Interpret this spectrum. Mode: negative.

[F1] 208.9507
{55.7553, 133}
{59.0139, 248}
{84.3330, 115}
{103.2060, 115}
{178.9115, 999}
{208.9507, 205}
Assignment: Likely inorganic or metal-containing ion. This scan alone may not settle the call. The spectrum may be mixed. tR 10.7 min. Collision energy 40.

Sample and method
Sample origin: Mus musculus
Mass spectrometer: Thermo Q Exactive HF hybrid Orbitrap
Genotype: FMR1 knockout
Material: anterior cingulate cortex
Sample: treatment: KO
Dataset: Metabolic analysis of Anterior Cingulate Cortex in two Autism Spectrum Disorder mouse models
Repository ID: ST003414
